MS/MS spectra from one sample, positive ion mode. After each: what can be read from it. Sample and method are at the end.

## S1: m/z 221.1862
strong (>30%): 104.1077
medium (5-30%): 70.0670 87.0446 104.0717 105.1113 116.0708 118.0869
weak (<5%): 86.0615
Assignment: Tentative formulas, best first: C10H25N2O3+ (score 0.73, explains 71%). Assuming C10H25N2O3+: peaks explained: 118.0869 C5H12NO2+, 116.0708 C5H10NO2+, 104.1077 C5H14NO+, 104.0717 C4H10NO2+, 87.0446 C4H7O2+. Retention time: 0.3 min.

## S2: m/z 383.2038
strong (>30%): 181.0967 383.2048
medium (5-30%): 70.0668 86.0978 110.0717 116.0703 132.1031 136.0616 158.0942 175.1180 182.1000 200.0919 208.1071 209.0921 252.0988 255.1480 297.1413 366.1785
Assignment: Likely formula C16H26N6O5 ([M+H]+, ion C16H27N6O5+). Estimated probability 0.87. Retention time: 0.4 min.
Peak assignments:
  m/z 110.0717 C5H8N3+
  m/z 116.0703 C5H10NO2+
  m/z 132.1031 C6H14NO2+
  m/z 181.0967 C9H13N2O2+
  m/z 200.0919 C9H14NO4+ loss of C7H13N5O
  m/z 208.1071 C8H12N6O+•
  m/z 209.0921 C10H13N2O3+ loss of C6H14N4O2
  m/z 252.0988 C11H14N3O4+ loss of C5H13N3O
  m/z 366.1785 C16H24N5O5+ loss of NH3
  m/z 383.2048 C16H27N6O5+ precursor
Structure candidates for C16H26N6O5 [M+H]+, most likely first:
  PyroGlu-Pro-Arg, NC(N)=NCCCC(NC(=O)C1CCCN1C(=O)C1CCC(=O)N1)C(=O)O 0.53
  something else 0.47

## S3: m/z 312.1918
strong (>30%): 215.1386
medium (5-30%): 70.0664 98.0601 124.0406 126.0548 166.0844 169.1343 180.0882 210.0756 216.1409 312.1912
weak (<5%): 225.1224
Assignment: [M+H]+ of C15H25N3O4; a weak lead is Pro-Pro-Val, CC(C)C(NC(=O)C1CCCN1C(=O)C1CCCN1)C(=O)O or something close to it. Estimated probability 0.63. Retention time: 0.7 min.
Peak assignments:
  m/z 98.0601 C5H8NO+
  m/z 126.0548 C6H8NO2+ loss of C9H18N2O2
  m/z 169.1343 C9H17N2O+ loss of C6H9NO3
  m/z 210.0756 C10H12NO4+ loss of C5H14N2
  m/z 215.1386 C10H19N2O3+ loss of C5H7NO
  m/z 312.1912 C15H26N3O4+ precursor
Structure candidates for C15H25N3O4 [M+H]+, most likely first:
  Pro-Pro-Val, CC(C)C(NC(=O)C1CCCN1C(=O)C1CCCN1)C(=O)O 0.63
  something else 0.37

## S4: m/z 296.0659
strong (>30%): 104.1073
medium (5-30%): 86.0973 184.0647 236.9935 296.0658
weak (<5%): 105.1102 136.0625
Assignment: Likely Glycero-3-phosphocholine, C[N+](C)(C)CCOP(=O)([O-])OCC(O)CO (C8H20NO6P, [M+K]+). Estimated probability 0.84. Retention time: 0.3 min.
Peak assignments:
  m/z 86.0973 C5H12N+
  m/z 104.1073 C5H14NO+ choline
  m/z 236.9935 C5H11KO6P+ loss of C3H9N
  m/z 296.0658 C8H20KNO6P+ precursor
Structure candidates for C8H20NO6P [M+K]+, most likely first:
  Glycero-3-phosphocholine, C[N+](C)(C)CCOP(=O)([O-])OCC(O)CO 0.84
  something else 0.16

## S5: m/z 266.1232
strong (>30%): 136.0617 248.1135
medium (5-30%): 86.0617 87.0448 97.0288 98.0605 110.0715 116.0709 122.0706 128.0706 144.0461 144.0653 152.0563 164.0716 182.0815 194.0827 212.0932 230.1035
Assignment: Likely formula C10H19NO7 ([M+H]+, ion C10H20NO7+). Estimated probability 0.83. Retention time: 0.3 min.
Peak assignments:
  m/z 87.0448 C4H7O2+ loss of C6H13NO5
  m/z 97.0288 C5H5O2+ loss of C5H15NO5
  m/z 98.0605 C5H8NO+ loss of C5H12O6
  m/z 116.0709 C5H10NO2+ loss of C5H10O5
  m/z 128.0706 C6H10NO2+ loss of C4H10O5
  m/z 144.0653 C6H10NO3+ loss of C4H10O4
  m/z 152.0563 C4H10NO5+ loss of C6H10O2
  m/z 164.0716 C9H10NO2+ loss of CH10O5
  m/z 182.0815 C9H12NO3+ loss of CH8O4
  m/z 212.0932 C10H14NO4+ loss of 3 H2O
  m/z 230.1035 C10H16NO5+ loss of 2 H2O
  m/z 248.1135 C10H18NO6+ loss of H2O
Structure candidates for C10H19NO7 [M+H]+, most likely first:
  1-[(3-carboxypropyl)amino]-1-deoxy-fructofuranose, O=C(O)CCCNCC1(O)OC(CO)C(O)C1O 0.19
  O=C(O)CCCNCC1(O)OCC(O)C(O)C1O 0.07
  O=CC(NCCCC(=O)O)C(O)C(O)C(O)CO (in silico) 0.04
  O=C(O)CCCNC1C(O)OC(CO)C(O)C1O 0.04
  something else 0.66

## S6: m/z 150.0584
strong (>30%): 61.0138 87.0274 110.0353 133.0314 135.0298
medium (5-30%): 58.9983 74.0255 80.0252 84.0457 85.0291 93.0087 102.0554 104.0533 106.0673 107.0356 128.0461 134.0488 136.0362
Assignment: Ion formula C5H12NO2S+; adduct and structure open. Much of the strong signal is not assigned to this ion. Retention time: 0.3 min.

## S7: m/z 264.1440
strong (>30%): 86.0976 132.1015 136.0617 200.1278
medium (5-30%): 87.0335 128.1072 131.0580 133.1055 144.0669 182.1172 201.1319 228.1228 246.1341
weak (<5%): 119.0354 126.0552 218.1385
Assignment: Ion formula C11H22NO6+; adduct and structure open. Estimated probability 0.94. Retention time: 0.4 min.
Peak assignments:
  m/z 126.0552 C6H8NO2+ loss of C5H14O4
  m/z 128.1072 C7H14NO+ loss of C4H8O5
  m/z 132.1015 C6H14NO2+ loss of C5H8O4
  m/z 182.1172 C10H16NO2+ loss of CH6O4
  m/z 200.1278 C10H18NO3+ loss of CH2O2 + H2O
  m/z 218.1385 C10H20NO4+ loss of CH2O2
  m/z 228.1228 C11H18NO4+ loss of 2 H2O
  m/z 246.1341 C11H20NO5+ loss of H2O
Structure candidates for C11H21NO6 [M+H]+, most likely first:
  CC(C)CC(NCC(=O)C(O)C(O)CO)C(=O)O 0.28
  CC(C)CC(NCC1(O)OCC(O)C1O)C(=O)O (in silico) 0.13
  something else 0.59

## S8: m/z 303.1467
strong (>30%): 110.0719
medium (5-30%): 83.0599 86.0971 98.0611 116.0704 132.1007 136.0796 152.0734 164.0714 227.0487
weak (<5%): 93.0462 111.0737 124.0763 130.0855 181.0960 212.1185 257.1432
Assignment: Fragments with one fitting formula: 116.0704 C5H10NO2+, 98.0611 C5H8NO+, 86.0971 C5H12N+, 83.0599 C4H7N2+. Tentative formulas, best first: C15H19N4O3+ (score 0.11, explains 58%). Retention time: 0.5 min.

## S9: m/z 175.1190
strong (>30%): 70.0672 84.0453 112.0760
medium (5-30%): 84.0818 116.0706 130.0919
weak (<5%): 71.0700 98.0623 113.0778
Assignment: Ion formula C6H15N4O2+; adduct and structure open. A better scan would help confirm this. Retention time: 0.3 min.

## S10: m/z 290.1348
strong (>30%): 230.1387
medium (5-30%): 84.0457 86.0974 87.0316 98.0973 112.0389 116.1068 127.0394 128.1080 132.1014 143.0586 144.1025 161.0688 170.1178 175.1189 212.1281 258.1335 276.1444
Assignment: Tentative composition C11H20N3O6+. A better scan would help confirm this. Retention time: 0.4 min.

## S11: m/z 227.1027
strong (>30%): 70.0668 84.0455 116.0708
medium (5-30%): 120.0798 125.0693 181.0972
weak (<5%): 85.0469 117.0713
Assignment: Tentative composition C10H15N2O4+. This spectrum alone may not be enough to confirm it. Estimated probability 0.66. Retention time: 0.6 min.
Peak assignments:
  m/z 84.0455 C4H6NO+ loss of C6H9NO3
  m/z 116.0708 C5H10NO2+ loss of C5H5NO2
  m/z 181.0972 C9H13N2O2+ loss of CH2O2

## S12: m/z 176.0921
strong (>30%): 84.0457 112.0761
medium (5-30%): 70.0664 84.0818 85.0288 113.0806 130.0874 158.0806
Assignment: Tentatively 2-(ethylamino)pentanedioic acid, CCNC(CCC(=O)O)C(=O)O (C7H13NO4, [M+H]+). Estimated probability 0.54. Retention time: 0.3 min.
Peak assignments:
  m/z 84.0818 C5H10N+ loss of C2H4O4
  m/z 85.0288 C4H5O2+ loss of C3H9NO2
  m/z 112.0761 C6H10NO+ loss of CH2O2 + H2O
  m/z 130.0874 C6H12NO2+ loss of CH2O2
  m/z 158.0806 C7H12NO3+ loss of H2O
Structure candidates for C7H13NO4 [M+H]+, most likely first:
  2-(ethylamino)pentanedioic acid, CCNC(CCC(=O)O)C(=O)O 0.54
  something else 0.46

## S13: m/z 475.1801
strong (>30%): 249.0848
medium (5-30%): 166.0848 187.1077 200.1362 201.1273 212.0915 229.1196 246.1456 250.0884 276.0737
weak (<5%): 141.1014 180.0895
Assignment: Tentative composition C20H28N4NaO8+. Estimated probability 0.77. Retention time: 0.6 min.
Peak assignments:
  m/z 166.0848 C7H13NNaO2+
  m/z 187.1077 C8H15N2O3+
  m/z 200.1362 C7H19N3NaO2+
  m/z 201.1273 C14H17O+
  m/z 212.0915 C10H14NO4+

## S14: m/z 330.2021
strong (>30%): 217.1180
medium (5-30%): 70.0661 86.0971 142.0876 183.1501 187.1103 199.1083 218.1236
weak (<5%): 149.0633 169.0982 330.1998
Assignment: Likely formula C15H27N3O5 ([M+H]+, ion C15H28N3O5+). Estimated probability 0.98. Retention time: 1.0 min.
Peak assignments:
  m/z 70.0661 C4H8N+
  m/z 86.0971 C5H12N+
  m/z 169.0982 C8H13N2O2+ loss of C7H15NO3
  m/z 183.1501 C10H19N2O+ loss of C5H9NO4
  m/z 199.1083 C9H15N2O3+ loss of C6H13NO2
  m/z 217.1180 C9H17N2O4+ loss of C6H11NO
  m/z 330.1998 C15H28N3O5+ precursor
Structure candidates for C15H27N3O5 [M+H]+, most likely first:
  Ile-Pro-Thr, CCC(C)C(N)C(=O)N1CCCC1C(=O)NC(C(=O)O)C(C)O 0.23
  something else 0.77

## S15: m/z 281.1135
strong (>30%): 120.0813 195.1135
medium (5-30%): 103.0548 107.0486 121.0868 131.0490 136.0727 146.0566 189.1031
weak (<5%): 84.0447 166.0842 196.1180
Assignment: Tentatively beta-aspartyl-phenylalanine, NC(CC(=O)NC(Cc1ccccc1)C(=O)O)C(=O)O (C13H16N2O5, [M+H]+). Estimated probability 0.51. Retention time: 1.1 min.
Peak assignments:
  m/z 84.0447 C4H6NO+ loss of C9H11NO4
  m/z 103.0548 C8H7+ loss of C5H10N2O5
  m/z 107.0486 C7H7O+ loss of C6H10N2O4
  m/z 120.0813 C8H10N+ loss of C5H7NO5
  m/z 131.0490 C9H7O+ loss of C4H10N2O4
  m/z 189.1031 C11H13N2O+ loss of C2H4O4
  m/z 195.1135 C10H15N2O2+ loss of C3H2O3
Structure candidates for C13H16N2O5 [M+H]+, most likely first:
  beta-aspartyl-phenylalanine, NC(CC(=O)NC(Cc1ccccc1)C(=O)O)C(=O)O 0.51
  Asp-Phe, NC(CC(=O)O)C(=O)NC(Cc1ccccc1)C(=O)O 0.06
  something else 0.43

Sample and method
Source given for the study: food fermentation metagenome
Acquired on: maXis
Preparation in this study: Standard ethanol extraction; C18 reversed-phase UHPLC, Bruker maXis Impact QTOF, positive polarity LC-MS/MS.
Food category: Yeast
Material: European Ale Yeast
Extract: ethanol
Method: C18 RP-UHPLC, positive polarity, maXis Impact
Project: GFOP - Food - Plate18 fermentedLQ
Tags: Global FoodOmics, GFOP, food, fermented, liquid, beverage
Accession: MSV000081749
